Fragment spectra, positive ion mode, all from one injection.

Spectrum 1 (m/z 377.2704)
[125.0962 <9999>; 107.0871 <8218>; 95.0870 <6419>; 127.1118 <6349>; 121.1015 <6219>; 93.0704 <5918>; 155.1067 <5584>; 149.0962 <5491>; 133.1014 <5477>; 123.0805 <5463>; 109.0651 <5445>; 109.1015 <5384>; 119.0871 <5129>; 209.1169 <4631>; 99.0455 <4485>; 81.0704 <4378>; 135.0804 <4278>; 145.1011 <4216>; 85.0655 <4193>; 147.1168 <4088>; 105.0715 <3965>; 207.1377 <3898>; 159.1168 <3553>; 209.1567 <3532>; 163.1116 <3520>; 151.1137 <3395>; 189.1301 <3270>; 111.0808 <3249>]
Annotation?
Tentative composition C23H37O4+. This scan alone may not settle the call. Retention time: 247 s.
Fragment ions: m/z 209.1169 C12H17O3+ | m/z 207.1377 C13H19O2+ | m/z 163.1116 C11H15O+ | m/z 159.1168 C12H15+ | m/z 155.1067 C9H15O2+ | m/z 149.0962 C10H13O+ | m/z 147.1168 C11H15+ | m/z 145.1011 C11H13+ | m/z 133.1014 C10H13+ | m/z 127.1118 C8H15O+ | m/z 121.1015 C9H13+ | m/z 111.0808 C7H11O+ | m/z 109.1015 C8H13+ | m/z 109.0651 C7H9O+ | m/z 93.0704 C7H9+ | m/z 85.0655 C5H9O+ | m/z 81.0704 C6H9+

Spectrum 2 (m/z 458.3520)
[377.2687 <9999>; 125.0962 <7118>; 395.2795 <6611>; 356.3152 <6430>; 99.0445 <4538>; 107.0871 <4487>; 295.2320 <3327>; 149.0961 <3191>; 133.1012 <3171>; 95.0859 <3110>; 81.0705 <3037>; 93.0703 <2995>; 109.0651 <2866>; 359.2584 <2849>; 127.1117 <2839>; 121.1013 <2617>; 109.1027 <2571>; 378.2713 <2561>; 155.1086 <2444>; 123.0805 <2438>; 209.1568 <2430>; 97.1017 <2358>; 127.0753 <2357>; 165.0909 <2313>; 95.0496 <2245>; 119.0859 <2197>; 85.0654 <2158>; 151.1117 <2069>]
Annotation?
Small ions: 151.1117 C10H15O+, 149.0961 C10H13O+, 133.1012 C10H13+, 127.1117 C8H15O+, 127.0753 C7H11O2+, 121.1013 C9H13+, 119.0859 C9H11+, 109.0651 C7H9O+, 99.0445 C5H7O2+, 97.1017 C7H13+, 95.0859 C7H11+, 95.0496 C6H7O+, 93.0703 C7H9+, 85.0654 C5H9O+, 81.0705 C6H9+. Retention time: 248 s.

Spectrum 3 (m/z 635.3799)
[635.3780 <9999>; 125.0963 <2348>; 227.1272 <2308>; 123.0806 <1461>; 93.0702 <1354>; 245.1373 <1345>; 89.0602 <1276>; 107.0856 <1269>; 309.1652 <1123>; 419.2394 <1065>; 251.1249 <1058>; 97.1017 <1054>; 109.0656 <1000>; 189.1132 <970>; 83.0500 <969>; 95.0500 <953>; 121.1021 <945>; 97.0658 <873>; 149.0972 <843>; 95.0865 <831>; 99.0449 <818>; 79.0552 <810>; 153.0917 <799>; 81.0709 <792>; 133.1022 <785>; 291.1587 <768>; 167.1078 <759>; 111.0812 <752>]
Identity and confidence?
Tentative composition C35H55O10+. This scan alone may not settle the call. Retention time: 250 s.
Fragment ions: m/z 635.3780 C35H55O10+ (precursor) | m/z 309.1652 C24H21+ | m/z 291.1587 C17H23O4+ | m/z 227.1272 C12H19O4+ | m/z 189.1132 C9H17O4+ | m/z 153.0917 C9H13O2+ | m/z 149.0972 C10H13O+ | m/z 133.1022 C10H13+ | m/z 121.1021 C9H13+ | m/z 111.0812 C7H11O+ | m/z 109.0656 C7H9O+ | m/z 107.0856 C8H11+ | m/z 99.0449 C5H7O2+ | m/z 97.1017 C7H13+ | m/z 97.0658 C6H9O+ | m/z 95.0865 C7H11+ | m/z 95.0500 C6H7O+ | m/z 93.0702 C7H9+ | m/z 83.0500 C5H7O+ | m/z 81.0709 C6H9+ | m/z 79.0552 C6H7+

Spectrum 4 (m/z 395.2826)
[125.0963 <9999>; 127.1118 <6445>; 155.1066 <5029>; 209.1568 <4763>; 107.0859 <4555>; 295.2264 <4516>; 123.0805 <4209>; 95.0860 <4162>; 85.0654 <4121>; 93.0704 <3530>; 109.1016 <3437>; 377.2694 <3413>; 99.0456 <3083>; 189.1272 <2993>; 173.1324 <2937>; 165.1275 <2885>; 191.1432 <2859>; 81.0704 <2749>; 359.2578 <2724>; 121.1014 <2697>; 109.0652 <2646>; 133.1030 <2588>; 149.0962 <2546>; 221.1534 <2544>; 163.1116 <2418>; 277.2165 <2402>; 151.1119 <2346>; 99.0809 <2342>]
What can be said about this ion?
Small ions: 173.1324 C13H17+, 165.1275 C11H17O+, 155.1066 C9H15O2+, 151.1119 C10H15O+, 149.0962 C10H13O+, 127.1118 C8H15O+, 121.1014 C9H13+, 109.1016 C8H13+, 109.0652 C7H9O+, 107.0859 C8H11+, 99.0809 C6H11O+, 95.0860 C7H11+, 93.0704 C7H9+, 85.0654 C5H9O+, 81.0704 C6H9+. Tentative formulas, best first: C20H43O5S+ 0.15. Retention time: 251 s.

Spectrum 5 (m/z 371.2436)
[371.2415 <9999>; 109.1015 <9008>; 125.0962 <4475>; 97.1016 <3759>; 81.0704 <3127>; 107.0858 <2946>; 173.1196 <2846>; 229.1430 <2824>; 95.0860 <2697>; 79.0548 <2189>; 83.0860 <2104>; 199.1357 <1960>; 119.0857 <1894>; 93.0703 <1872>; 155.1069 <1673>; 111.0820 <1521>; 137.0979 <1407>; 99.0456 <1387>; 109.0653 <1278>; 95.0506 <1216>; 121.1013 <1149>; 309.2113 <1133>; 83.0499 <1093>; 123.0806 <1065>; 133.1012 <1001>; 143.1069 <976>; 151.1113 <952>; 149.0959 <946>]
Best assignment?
Tentative composition C20H35O6+. This scan alone may not settle the call. Retention time: 252 s.
Fragment ions: m/z 371.2415 C20H35O6+ (precursor) | m/z 229.1430 C12H21O4+ | m/z 155.1069 C9H15O2+ | m/z 151.1113 C10H15O+ | m/z 149.0959 C10H13O+ | m/z 143.1069 C8H15O2+ | m/z 133.1012 C10H13+ | m/z 121.1013 C9H13+ | m/z 119.0857 C9H11+ | m/z 109.1015 C8H13+ | m/z 109.0653 C7H9O+ | m/z 107.0858 C8H11+ | m/z 97.1016 C7H13+ | m/z 95.0860 C7H11+ | m/z 93.0703 C7H9+ | m/z 83.0860 C6H11+ | m/z 83.0499 C5H7O+ | m/z 81.0704 C6H9+ | m/z 79.0548 C6H7+

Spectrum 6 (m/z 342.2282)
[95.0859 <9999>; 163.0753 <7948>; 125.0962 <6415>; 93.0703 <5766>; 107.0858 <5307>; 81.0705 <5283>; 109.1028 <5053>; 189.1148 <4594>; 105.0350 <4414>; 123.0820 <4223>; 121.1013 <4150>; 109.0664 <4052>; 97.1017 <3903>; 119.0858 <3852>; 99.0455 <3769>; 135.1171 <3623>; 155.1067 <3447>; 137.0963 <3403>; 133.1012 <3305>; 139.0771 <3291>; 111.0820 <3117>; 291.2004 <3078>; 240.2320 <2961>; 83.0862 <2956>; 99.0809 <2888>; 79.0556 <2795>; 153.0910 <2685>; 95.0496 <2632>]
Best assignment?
Tentative composition C18H32NO5+. Retention time: 252 s.
Fragment ions: m/z 240.2320 C15H30NO+ | m/z 163.0753 C10H11O2+ | m/z 155.1067 C9H15O2+ | m/z 153.0910 C9H13O2+ | m/z 137.0963 C9H13O+ | m/z 135.1171 C10H15+ | m/z 133.1012 C10H13+ | m/z 121.1013 C9H13+ | m/z 119.0858 C9H11+ | m/z 107.0858 C8H11+ | m/z 99.0809 C6H11O+ | m/z 97.1017 C7H13+ | m/z 95.0859 C7H11+ | m/z 95.0496 C6H7O+ | m/z 93.0703 C7H9+ | m/z 83.0862 C6H11+ | m/z 81.0705 C6H9+

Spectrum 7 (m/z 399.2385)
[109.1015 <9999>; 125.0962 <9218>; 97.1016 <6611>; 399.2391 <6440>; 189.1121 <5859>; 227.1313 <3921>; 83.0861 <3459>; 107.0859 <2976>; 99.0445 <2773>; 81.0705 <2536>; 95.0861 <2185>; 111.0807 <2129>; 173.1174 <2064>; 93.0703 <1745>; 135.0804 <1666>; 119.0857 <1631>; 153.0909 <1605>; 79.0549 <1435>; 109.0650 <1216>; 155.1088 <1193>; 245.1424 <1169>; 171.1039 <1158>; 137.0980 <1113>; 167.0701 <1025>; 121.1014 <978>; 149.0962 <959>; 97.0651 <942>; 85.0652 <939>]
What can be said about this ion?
C21H35O7+; most likely C21H34O7 as [M+H]+. No structure assigned. Retention time: 253 s.
Fragment ions: m/z 399.2391 C21H35O7+ (precursor) | m/z 189.1121 C9H17O4+ | m/z 173.1174 C9H17O3+ | m/z 167.0701 C9H11O3+ | m/z 153.0909 C9H13O2+ | m/z 149.0962 C10H13O+ | m/z 121.1014 C9H13+ | m/z 119.0857 C9H11+ | m/z 111.0807 C7H11O+ | m/z 109.1015 C8H13+ | m/z 109.0650 C7H9O+ | m/z 107.0859 C8H11+ | m/z 99.0445 C5H7O2+ | m/z 97.1016 C7H13+ | m/z 97.0651 C6H9O+ | m/z 95.0861 C7H11+ | m/z 93.0703 C7H9+ | m/z 85.0652 C5H9O+ | m/z 83.0861 C6H11+ | m/z 81.0705 C6H9+ | m/z 79.0549 C6H7+

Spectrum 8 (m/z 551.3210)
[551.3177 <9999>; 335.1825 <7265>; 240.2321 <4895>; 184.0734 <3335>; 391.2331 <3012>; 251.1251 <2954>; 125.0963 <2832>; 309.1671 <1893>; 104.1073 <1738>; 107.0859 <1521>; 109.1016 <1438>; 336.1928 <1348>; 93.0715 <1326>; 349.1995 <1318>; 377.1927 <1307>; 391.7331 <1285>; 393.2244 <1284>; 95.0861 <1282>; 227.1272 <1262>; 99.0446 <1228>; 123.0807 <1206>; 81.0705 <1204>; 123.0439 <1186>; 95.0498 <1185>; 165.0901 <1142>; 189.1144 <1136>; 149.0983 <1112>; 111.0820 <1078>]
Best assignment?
Small ions: 109.1016 C8H13+, 107.0859 C8H11+, 104.1073 C5H14NO+, 99.0446 C5H7O2+, 95.0861 C7H11+, 95.0498 C6H7O+, 81.0705 C6H9+. Possible markers: 104.1073 (choline). Retention time: 254 s.

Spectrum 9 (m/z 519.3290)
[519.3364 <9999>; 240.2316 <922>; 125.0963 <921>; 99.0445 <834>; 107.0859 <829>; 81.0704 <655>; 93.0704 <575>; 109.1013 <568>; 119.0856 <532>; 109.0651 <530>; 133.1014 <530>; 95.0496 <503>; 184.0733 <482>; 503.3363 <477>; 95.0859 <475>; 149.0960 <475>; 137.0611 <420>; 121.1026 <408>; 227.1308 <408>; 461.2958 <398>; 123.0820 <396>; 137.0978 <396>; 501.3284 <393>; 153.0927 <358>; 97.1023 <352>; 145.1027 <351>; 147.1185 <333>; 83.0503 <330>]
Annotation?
Small ions: 133.1014 C10H13+, 119.0856 C9H11+, 109.1013 C8H13+, 109.0651 C7H9O+, 107.0859 C8H11+, 99.0445 C5H7O2+, 95.0859 C7H11+, 95.0496 C6H7O+, 93.0704 C7H9+, 81.0704 C6H9+. Retention time: 255 s.

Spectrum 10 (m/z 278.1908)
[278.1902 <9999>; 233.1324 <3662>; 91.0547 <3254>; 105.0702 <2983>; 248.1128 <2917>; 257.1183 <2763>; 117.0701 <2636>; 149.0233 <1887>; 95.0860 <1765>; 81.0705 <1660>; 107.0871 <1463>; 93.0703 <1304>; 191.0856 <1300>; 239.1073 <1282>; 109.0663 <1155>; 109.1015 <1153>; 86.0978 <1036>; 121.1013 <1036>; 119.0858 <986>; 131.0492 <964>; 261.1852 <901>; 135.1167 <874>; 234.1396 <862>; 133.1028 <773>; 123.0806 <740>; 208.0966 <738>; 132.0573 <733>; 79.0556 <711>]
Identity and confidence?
The ion is C20H24N+. Retention time: 256 s.

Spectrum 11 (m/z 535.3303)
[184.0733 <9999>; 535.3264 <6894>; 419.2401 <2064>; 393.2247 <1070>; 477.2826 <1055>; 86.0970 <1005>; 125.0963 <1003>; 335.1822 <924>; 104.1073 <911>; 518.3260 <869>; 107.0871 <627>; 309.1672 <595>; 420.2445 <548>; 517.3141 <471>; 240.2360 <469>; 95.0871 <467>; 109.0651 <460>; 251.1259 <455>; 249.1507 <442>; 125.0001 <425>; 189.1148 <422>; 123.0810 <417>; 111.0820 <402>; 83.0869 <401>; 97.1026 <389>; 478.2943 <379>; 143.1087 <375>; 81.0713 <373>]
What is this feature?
Small ions: 104.1073 C5H14NO+, 86.0970 C5H12N+. Retention time: 258 s.

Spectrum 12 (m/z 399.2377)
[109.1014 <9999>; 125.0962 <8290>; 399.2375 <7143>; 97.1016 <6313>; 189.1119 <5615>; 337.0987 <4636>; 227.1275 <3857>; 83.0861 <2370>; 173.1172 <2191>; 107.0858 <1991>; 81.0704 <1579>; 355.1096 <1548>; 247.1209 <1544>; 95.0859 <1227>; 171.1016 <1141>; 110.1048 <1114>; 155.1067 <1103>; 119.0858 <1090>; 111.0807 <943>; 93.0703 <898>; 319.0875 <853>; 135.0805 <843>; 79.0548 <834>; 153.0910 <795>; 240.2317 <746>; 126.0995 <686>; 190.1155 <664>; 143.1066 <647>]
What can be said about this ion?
C21H35O7+; most likely C21H34O7 as [M+H]+. No structure assigned. Retention time: 259 s.
Fragment ions: m/z 399.2375 C21H35O7+ (precursor) | m/z 227.1275 C12H19O4+ | m/z 189.1119 C9H17O4+ | m/z 173.1172 C9H17O3+ | m/z 171.1016 C9H15O3+ | m/z 155.1067 C9H15O2+ | m/z 153.0910 C9H13O2+ | m/z 143.1066 C8H15O2+ | m/z 119.0858 C9H11+ | m/z 111.0807 C7H11O+ | m/z 109.1014 C8H13+ | m/z 107.0858 C8H11+ | m/z 97.1016 C7H13+ | m/z 95.0859 C7H11+ | m/z 93.0703 C7H9+ | m/z 83.0861 C6H11+ | m/z 81.0704 C6H9+ | m/z 79.0548 C6H7+

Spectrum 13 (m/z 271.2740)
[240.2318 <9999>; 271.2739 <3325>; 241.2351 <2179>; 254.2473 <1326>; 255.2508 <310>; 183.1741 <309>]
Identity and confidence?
Tentatively N-[3-(methylamino)propyl]dodecanamide, CCCCCCCCCCCC(=O)NCCCNC or a related isomer (C16H34N2O, [M+H]+). Retention time: 260 s.
Fragment ions: m/z 271.2739 C16H35N2O+ (precursor) | m/z 254.2473 C16H32NO+ loss of NH3 | m/z 240.2318 C15H30NO+ loss of CH5N
Ranked candidates for C16H34N2O [M+H]+: 66% N-[3-(methylamino)propyl]dodecanamide, CCCCCCCCCCCC(=O)NCCCNC | 34% none of these

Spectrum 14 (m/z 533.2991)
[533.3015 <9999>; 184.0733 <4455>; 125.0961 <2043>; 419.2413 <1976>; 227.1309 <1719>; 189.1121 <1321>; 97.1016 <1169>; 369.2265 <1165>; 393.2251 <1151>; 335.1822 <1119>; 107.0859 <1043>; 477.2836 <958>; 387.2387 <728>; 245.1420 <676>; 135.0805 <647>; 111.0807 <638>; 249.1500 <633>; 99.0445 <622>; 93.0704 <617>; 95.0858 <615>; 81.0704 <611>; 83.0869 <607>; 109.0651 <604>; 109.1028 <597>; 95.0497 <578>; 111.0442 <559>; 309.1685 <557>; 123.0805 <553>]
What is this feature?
Small ions: 111.0807 C7H11O+, 111.0442 C6H7O2+, 109.0651 C7H9O+, 107.0859 C8H11+, 99.0445 C5H7O2+, 97.1016 C7H13+, 95.0858 C7H11+, 95.0497 C6H7O+, 93.0704 C7H9+, 81.0704 C6H9+. Retention time: 260 s.

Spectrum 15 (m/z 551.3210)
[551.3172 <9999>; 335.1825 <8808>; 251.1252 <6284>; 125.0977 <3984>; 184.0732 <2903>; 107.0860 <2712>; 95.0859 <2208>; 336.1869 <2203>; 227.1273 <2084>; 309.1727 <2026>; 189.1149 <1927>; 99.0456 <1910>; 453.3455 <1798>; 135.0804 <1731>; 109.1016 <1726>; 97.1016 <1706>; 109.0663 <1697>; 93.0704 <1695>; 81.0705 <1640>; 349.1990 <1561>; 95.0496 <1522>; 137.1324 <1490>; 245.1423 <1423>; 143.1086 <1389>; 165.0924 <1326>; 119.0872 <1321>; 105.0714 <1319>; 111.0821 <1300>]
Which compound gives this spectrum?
Mass differences fit H3PO4 to 453.3455. Small ions: 137.1324 C10H17+, 109.1016 C8H13+, 107.0860 C8H11+, 97.1016 C7H13+, 95.0859 C7H11+, 95.0496 C6H7O+, 93.0704 C7H9+, 81.0705 C6H9+. Retention time: 260 s.

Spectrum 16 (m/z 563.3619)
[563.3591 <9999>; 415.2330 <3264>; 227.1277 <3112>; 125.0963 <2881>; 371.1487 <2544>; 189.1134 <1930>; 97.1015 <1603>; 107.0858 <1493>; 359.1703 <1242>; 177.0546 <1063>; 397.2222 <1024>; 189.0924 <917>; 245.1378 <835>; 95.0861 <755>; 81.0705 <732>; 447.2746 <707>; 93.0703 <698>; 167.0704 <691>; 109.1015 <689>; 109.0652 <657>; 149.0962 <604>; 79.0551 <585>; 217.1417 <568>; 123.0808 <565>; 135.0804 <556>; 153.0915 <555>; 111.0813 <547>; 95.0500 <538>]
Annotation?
Small ions: 153.0915 C9H13O2+, 149.0962 C10H13O+, 109.1015 C8H13+, 109.0652 C7H9O+, 107.0858 C8H11+, 97.1015 C7H13+, 95.0861 C7H11+, 93.0703 C7H9+, 81.0705 C6H9+. Retention time: 261 s.

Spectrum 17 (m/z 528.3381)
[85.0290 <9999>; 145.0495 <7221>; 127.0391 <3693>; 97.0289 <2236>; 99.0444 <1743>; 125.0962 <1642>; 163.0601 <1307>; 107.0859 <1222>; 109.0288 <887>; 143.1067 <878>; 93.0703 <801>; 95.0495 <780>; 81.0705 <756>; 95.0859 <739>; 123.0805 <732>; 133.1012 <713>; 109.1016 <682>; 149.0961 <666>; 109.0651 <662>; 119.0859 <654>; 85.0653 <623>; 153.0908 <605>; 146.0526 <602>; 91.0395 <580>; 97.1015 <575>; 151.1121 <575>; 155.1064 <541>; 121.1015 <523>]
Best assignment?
Tentatively CCCCCCCCCCCCOC1OC(CO)C(OC2OC(CO)C(O)C(O)C2O)C(O)C1O or a related isomer (C24H46O11, [M+NH4]+). Retention time: 261 s.
Fragment ions: m/z 163.0601 C6H11O5+ | m/z 155.1064 C9H15O2+ | m/z 153.0908 C9H13O2+ | m/z 151.1121 C10H15O+ | m/z 149.0961 C10H13O+ | m/z 145.0495 C6H9O4+ | m/z 143.1067 C8H15O2+ | m/z 133.1012 C10H13+ | m/z 127.0391 C6H7O3+ | m/z 121.1015 C9H13+ | m/z 119.0859 C9H11+ | m/z 109.1016 C8H13+ | m/z 109.0651 C7H9O+ | m/z 109.0288 C6H5O2+ | m/z 107.0859 C8H11+ | m/z 99.0444 C5H7O2+ | m/z 97.1015 C7H13+ | m/z 97.0289 C5H5O2+ | m/z 95.0859 C7H11+ | m/z 95.0495 C6H7O+ | m/z 93.0703 C7H9+ | m/z 91.0395 C3H7O3+ | m/z 85.0653 C5H9O+ | m/z 85.0290 C4H5O2+ | m/z 81.0705 C6H9+
Ranked candidates for C24H46O11 [M+NH4]+: 6% CCCCCCCCCCCCOC1OC(COC2OC(CO)C(O)C(O)C2O)C(O)C(O)C1O | 4% CCCCCCCCCCCCOC1OC(CO)C(OC2OC(CO)C(O)C(O)C2O)C(O)C1O | 90% none of these

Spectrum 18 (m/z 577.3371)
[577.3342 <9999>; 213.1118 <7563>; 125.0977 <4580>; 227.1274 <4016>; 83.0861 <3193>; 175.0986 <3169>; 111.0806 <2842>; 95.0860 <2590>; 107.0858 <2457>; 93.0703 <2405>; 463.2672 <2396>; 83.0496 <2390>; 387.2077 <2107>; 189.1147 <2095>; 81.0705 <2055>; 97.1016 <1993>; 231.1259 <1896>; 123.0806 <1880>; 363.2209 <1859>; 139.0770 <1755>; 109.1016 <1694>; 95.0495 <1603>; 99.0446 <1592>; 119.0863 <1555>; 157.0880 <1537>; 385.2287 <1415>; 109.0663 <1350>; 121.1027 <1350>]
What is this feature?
Small ions: 119.0863 C9H11+, 111.0806 C7H11O+, 109.1016 C8H13+, 107.0858 C8H11+, 99.0446 C5H7O2+, 97.1016 C7H13+, 95.0860 C7H11+, 95.0495 C6H7O+, 93.0703 C7H9+, 83.0861 C6H11+, 83.0496 C5H7O+, 81.0705 C6H9+. Retention time: 263 s.

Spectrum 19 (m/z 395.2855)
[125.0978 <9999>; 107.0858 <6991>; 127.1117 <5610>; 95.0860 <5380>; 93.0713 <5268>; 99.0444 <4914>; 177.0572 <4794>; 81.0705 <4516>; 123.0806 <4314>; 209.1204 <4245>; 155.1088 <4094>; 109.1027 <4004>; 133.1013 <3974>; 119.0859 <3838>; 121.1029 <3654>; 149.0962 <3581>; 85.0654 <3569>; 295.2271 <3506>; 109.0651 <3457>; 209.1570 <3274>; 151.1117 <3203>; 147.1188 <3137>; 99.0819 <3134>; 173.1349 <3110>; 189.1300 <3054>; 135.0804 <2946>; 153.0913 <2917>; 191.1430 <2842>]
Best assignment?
Small ions: 151.1117 C10H15O+, 149.0962 C10H13O+, 133.1013 C10H13+, 127.1117 C8H15O+, 119.0859 C9H11+, 109.0651 C7H9O+, 107.0858 C8H11+, 99.0444 C5H7O2+, 95.0860 C7H11+, 85.0654 C5H9O+, 81.0705 C6H9+. Retention time: 263 s.

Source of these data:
Listed for the study as a whole: Homo sapiens, environmental samples
MS platform: Orbitrap (Q-Exactive)
Study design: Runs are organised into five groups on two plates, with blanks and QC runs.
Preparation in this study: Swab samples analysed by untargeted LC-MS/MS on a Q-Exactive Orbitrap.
Material: swab
